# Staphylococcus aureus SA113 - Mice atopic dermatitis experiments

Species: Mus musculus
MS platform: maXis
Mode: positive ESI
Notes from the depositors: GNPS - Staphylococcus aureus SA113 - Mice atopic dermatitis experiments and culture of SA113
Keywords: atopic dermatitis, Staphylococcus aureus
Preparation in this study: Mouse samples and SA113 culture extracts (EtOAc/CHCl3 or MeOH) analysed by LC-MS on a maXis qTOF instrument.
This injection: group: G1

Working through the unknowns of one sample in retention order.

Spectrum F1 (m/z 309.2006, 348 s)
137.1268 / 6, 141.0919 / 5 "C8H13O2+ (C10H16O2 lost)", 163.1093 / 7, 175.1108 / 5 "C12H15O+ (C6H14O3 lost)", 193.1234 / 100 "C12H17O2+ (C6H12O2 lost)", 194.1245 / 19, 195.1405 / 6, 263.1936 / 6, 264.1938 / 5, 291.1969 / 42 "C18H27O3+ (H2O lost)"
Result: Ion formula probably C18H29O4+. This scan alone may not settle the call.

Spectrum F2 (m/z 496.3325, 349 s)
111.0456 / 4 "C6H7O2+", 184.0725 / 100 "C5H15NO4P+", 185.0726 / 10, 189.1120 / 5 "C9H17O4+", 239.0851 / 6, 268.1615 / 7, 478.3299 / 5 "C24H49NO6P+ (H2O lost)", 493.2509 / 5, 494.3251 / 9, 496.3369 / 42 "precursor"
Result: Ion formula probably C24H51NO7P+. This scan alone may not settle the call.

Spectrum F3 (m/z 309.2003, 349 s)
165.0893 / 8, 171.1097 / 7, 179.0982 / 8, 193.1225 / 100 "C12H17O2+ (C6H12O2 lost)", 194.1291 / 13, 263.2026 / 8 "C17H27O2+ (CH2O2 lost)", 265.1466 / 8 "C15H21O4+ (C3H8 lost)", 291.1937 / 47 "C18H27O3+ (H2O lost)", 307.2253 / 9, 309.2004 / 10
Result: Likely formula C18H28O4 ([M+H]+, ion C18H29O4+). This scan alone may not settle the call.

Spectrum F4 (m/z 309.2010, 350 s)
93.0731 / 8, 99.0811 / 10 "C6H11O+", 139.0745 / 6 "C8H11O2+ (C10H18O2 lost)", 149.1340 / 6 "C11H17+ (C7H12O4 lost)", 165.0887 / 59, 193.1242 / 24 "C12H17O2+ (C6H12O2 lost)", 263.1885 / 6, 291.1934 / 100 "C18H27O3+ (H2O lost)", 292.1939 / 26, 307.1534 / 8
Result: Likely formula C18H28O4 ([M+H]+, ion C18H29O4+). This scan alone may not settle the call.

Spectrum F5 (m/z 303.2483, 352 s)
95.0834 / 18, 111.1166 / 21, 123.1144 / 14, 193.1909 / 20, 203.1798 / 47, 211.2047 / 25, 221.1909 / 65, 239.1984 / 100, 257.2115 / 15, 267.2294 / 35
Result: Ion formula probably C17H35O4+. This scan alone may not settle the call.

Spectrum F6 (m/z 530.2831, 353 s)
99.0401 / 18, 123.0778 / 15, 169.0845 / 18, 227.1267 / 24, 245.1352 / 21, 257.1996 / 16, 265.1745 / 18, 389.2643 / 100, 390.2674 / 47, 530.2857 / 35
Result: No annotation.

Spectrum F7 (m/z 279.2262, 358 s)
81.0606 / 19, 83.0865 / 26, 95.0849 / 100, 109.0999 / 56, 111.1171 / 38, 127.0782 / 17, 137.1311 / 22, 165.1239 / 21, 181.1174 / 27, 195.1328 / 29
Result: Ranked ion formulas (unconfirmed): C13H31N2O4+ 0.59. Top candidate: [M+H]+ of C13H30N2O4. Assuming C13H31N2O4+: fragments: 195.1328 C7H19N2O4+, 181.1174 C6H17N2O4+, 165.1239 C6H17N2O3+, 111.1171 C8H15+, 109.0999 C8H13+, 95.0849 C7H11+, 83.0865 C6H11+.

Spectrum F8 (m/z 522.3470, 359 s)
184.0724 / 100 "C5H15NO4P+", 185.0730 / 7, 520.3458 / 6, 522.3508 / 63 "precursor"
Result: Composition C26H53NO7P+; not identified further. Likely class: Glycerophospholipids. This scan alone may not settle the call.

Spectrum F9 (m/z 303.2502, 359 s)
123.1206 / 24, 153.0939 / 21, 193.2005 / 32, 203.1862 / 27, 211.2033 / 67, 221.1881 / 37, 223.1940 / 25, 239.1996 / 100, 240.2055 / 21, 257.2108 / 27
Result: Ion formula probably C17H35O4+. Much of the strong signal is not assigned to this ion.

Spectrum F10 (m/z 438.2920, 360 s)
155.0114 / 8 "C3H8O5P+", 198.0500 / 5, 239.1266 / 3, 266.2837 / 34 "C18H36N+ (C3H9O6P lost)", 268.2832 / 4, 284.2949 / 20 "C18H38NO+ (C3H7O5P lost)", 397.2785 / 3, 420.2900 / 5 "C21H43NO5P+ (H2O lost)", 422.2908 / 3, 438.2972 / 100 "precursor"
Result: A weak lead: LPE O-16:1, C21H44NO6P, [M+H]+.

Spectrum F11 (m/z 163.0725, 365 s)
105.0326 / 42 "C7H5O+ (C3H6O lost)", 106.0376 / 5, 163.0740 / 100 "precursor"
Result: Likely formula C10H10O2 ([M+H]+, ion C10H11O2+). This scan alone may not settle the call.
Structure candidates for C10H10O2 [M+H]+, most likely first: Benzoylacetone, CC(=O)CC(=O)c1ccccc1 0.25; 1-(7-methoxycyclohepta-1,3,4,6-tetraen-1-yl)ethanone, COC1=CC=C=CC=C1C(C)=O 0.13; Allyl benzoate, C=CCOC(=O)c1ccccc1 0.11; something else 0.51

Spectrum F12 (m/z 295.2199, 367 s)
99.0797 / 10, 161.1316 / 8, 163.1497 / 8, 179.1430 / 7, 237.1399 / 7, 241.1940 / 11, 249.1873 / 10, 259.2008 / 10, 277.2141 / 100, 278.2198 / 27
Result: Losses from the precursor: H2O to 277.2141, 2 H2O to 259.2008. Fragments with one fitting formula: 163.1497 C12H19+.

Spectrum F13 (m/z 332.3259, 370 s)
91.0532 / 9 "C7H7+", 149.0611 / 2, 151.1112 / 1, 161.0767 / 2, 233.1511 / 1, 239.1999 / 2, 240.2670 / 24 "C16H34N+ (C7H8 lost)", 241.2680 / 5, 284.1937 / 1, 332.3297 / 100 "precursor"
Result: Likely Benzyl-dimethyl-tetradecylammonium, CCCCCCCCCCCCCC[N+](C)(C)Cc1ccccc1 or a close isomer (C23H42N, [M]+). This scan alone may not settle the call.
Structure candidates, most likely first: Benzyl-dimethyl-tetradecylammonium, CCCCCCCCCCCCCC[N+](C)(C)Cc1ccccc1 as [M]+ 0.31; N-benzylhexadecan-1-amine, CCCCCCCCCCCCCCCCNCc1ccccc1 as [M+H]+ 0.05; Piptamine(antibiotic), CCCCCCCCCCCCCCCN(C)Cc1ccccc1 as [M+H]+ 0.03; something else 0.61

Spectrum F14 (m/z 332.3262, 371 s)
91.0551 / 3 "C7H7+", 92.0518 / 1, 109.1043 / 1, 199.1768 / 1, 201.1443 / 1, 240.2379 / 2, 240.2673 / 17 "C16H34N+ (C7H8 lost)", 241.2697 / 7, 242.2782 / 1, 332.3294 / 100
Result: Likely Benzyl-dimethyl-tetradecylammonium, CCCCCCCCCCCCCC[N+](C)(C)Cc1ccccc1 or a close isomer (C23H42N, [M]+). This scan alone may not settle the call.
Structure candidates, most likely first: Benzyl-dimethyl-tetradecylammonium, CCCCCCCCCCCCCC[N+](C)(C)Cc1ccccc1 as [M]+ 0.31; N-benzylhexadecan-1-amine, CCCCCCCCCCCCCCCCNCc1ccccc1 as [M+H]+ 0.05; Piptamine(antibiotic), CCCCCCCCCCCCCCCN(C)Cc1ccccc1 as [M+H]+ 0.03; something else 0.61

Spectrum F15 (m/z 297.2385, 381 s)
109.1006 / 15 "C8H13+ (C10H20O3 lost)", 161.1293 / 10, 165.1303 / 8, 169.1202 / 20, 209.1595 / 8, 239.2388 / 9 "C16H31O+ (C2H2O2 lost)", 257.2452 / 9, 279.2317 / 100 "C18H31O2+ (H2O lost)", 280.2357 / 16, 297.2393 / 17
Result: Ion formula probably C18H33O3+.

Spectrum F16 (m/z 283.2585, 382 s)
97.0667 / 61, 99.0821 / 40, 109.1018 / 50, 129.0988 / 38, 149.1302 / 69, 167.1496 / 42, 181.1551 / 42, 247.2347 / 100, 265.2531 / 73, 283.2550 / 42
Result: Ion formula probably C18H35O2+. This scan alone may not settle the call. Much of the strong signal is not assigned to this ion.

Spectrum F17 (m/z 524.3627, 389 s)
104.1075 / 14 "C5H14NO+", 125.0952 / 4 "C8H13O+", 184.0737 / 50 "C5H15NO4P+", 227.1252 / 5, 337.2737 / 4, 363.1863 / 4, 506.3559 / 5, 507.3635 / 5, 509.4034 / 5, 524.3691 / 100 "precursor"
Result: Composition C26H55NO7P+; not identified further. This scan alone may not settle the call.

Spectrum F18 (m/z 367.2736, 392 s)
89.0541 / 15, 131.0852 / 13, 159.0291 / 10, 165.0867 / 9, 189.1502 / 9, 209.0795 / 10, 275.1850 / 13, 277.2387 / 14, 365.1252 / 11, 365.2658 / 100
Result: Ranked ion formulas (unconfirmed): C21H39N2OS+ 0.27.

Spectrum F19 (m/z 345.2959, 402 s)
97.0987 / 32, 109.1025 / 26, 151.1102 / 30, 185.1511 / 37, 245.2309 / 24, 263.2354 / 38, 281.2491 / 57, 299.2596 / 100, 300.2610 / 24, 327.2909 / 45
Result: Ion formula probably C20H41O4+. Much of the strong signal is not assigned to this ion.

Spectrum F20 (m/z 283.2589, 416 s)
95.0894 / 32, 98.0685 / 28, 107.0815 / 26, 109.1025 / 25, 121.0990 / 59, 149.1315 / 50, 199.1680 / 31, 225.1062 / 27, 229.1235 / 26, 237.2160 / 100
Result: Not annotated.

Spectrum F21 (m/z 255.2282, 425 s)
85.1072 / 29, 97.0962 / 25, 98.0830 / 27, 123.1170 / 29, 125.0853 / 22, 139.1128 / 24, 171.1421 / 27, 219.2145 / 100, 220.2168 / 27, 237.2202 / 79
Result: Ion formula probably C16H31O2+. Much of the strong signal is not assigned to this ion.

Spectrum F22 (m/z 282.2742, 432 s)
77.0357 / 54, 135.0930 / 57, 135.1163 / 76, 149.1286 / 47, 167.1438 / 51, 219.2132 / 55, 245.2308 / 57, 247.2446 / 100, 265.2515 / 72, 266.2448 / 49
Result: Composition C18H36NO+; not identified further. This scan alone may not settle the call.

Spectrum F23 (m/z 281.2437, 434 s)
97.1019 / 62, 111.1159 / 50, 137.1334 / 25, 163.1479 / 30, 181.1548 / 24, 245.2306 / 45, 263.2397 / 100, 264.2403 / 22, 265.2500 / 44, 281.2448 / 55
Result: Fragments with one fitting formula: 111.1159 C8H15+. Ranked ion formulas (unconfirmed): C18H33O2+ 0.28.

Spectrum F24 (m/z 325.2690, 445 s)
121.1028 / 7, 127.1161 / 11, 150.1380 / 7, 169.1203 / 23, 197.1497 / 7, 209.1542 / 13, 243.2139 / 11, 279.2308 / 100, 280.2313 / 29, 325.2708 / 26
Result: Losses from the precursor: C2H6O to 279.2308. Fragments with one fitting formula: 121.1028 C9H13+. Ranked ion formulas (unconfirmed): C20H37O3+ 0.15.

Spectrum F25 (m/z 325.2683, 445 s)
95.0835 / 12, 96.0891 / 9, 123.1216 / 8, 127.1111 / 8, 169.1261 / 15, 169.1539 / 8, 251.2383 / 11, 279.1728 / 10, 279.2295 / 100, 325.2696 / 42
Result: Losses from the precursor: C2H6O to 279.2295.

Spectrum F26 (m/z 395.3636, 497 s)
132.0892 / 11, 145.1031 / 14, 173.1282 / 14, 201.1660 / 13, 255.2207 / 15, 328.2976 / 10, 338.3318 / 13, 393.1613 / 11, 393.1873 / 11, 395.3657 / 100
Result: Ion formula probably C29H47+. The call may need more than this one scan.
